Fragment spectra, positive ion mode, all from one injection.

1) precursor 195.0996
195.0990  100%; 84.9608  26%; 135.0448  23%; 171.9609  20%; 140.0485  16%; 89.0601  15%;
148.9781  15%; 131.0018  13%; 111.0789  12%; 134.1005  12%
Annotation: Ion formula probably C9H16NaO3+. This scan alone may not settle the call. Elutes at 0.3 min.

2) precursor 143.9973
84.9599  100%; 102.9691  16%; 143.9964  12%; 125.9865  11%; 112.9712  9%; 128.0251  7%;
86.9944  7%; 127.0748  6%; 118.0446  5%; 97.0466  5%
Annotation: Likely calcium adduct ion: CaC3H6NO3+. (p = 0.81). Elutes at 0.3 min.

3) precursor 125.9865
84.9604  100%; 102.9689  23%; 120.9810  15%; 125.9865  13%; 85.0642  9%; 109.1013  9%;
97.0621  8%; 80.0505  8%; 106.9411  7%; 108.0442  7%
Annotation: Likely calcium adduct ion: CaC3H4NO2+. (p = 0.65). Elutes at 0.3 min.

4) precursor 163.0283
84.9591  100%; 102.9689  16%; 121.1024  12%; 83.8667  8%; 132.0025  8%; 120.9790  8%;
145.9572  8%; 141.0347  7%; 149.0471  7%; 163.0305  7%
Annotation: Reads as inorganic or metal-containing ion. This scan alone may not settle the call. (p = 0.78). Elutes at 0.4 min.

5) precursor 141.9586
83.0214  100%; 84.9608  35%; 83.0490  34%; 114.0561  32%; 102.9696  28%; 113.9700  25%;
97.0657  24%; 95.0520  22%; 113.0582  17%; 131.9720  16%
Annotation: Not annotated. Elutes at 0.5 min.

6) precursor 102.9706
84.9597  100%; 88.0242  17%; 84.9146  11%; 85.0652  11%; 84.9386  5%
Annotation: Reads as inorganic or metal-containing ion. (p = 0.65). Elutes at 0.5 min.

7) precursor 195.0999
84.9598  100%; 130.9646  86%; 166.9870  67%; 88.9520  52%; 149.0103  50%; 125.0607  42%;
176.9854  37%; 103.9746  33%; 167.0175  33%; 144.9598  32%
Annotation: Unknown. Elutes at 0.9 min.

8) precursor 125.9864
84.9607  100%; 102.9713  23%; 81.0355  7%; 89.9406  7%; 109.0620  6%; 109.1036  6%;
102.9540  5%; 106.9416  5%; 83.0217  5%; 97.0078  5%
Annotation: Likely calcium adduct ion: CaC3H4NO2+. (p = 0.65). Elutes at 0.9 min.

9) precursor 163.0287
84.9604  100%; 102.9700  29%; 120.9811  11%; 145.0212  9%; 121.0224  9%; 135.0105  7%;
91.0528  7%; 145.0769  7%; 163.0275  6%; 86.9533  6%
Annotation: Reads as inorganic or metal-containing ion. (p = 0.65). Elutes at 0.9 min.

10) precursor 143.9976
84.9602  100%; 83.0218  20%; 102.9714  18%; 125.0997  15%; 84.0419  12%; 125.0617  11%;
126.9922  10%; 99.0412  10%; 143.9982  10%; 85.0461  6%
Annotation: Likely calcium adduct ion: CaC3H6NO3+. This scan alone may not settle the call. (p = 0.64). Elutes at 1.2 min.

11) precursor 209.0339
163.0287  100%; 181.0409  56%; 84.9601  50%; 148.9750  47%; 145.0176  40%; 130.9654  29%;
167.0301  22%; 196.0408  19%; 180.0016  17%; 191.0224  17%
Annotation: Neutral losses: H2O to 191.0224, CH2O2 to 163.0287, CH2O2 + H2O to 145.0176. Elutes at 1.4 min.

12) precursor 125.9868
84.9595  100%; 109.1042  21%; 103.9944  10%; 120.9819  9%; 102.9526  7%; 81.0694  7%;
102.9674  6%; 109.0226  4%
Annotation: Likely calcium adduct ion: CaC3H4NO2+. (p = 0.79). Elutes at 1.4 min.

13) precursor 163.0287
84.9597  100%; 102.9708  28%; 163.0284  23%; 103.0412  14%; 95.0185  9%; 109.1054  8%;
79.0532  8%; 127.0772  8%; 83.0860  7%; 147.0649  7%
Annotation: Reads as inorganic or metal-containing ion. This scan alone may not settle the call. (p = 0.78). Elutes at 1.4 min.

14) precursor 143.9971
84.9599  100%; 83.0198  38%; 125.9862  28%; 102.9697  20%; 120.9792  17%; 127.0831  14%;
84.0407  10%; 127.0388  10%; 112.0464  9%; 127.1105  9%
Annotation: Ion formula probably CH6NO5S+. May be an in-source fragment. Much of the strong signal is not assigned to this ion. Elutes at 1.5 min.

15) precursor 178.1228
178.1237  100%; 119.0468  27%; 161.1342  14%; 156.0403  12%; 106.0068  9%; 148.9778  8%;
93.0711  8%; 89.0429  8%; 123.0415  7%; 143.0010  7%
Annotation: Ion formula probably C11H16NO+. This scan alone may not settle the call. Elutes at 1.9 min.

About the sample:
Acquired on: maXis 4G
Run type: blank
Dataset: Nobel twin study blood plasma
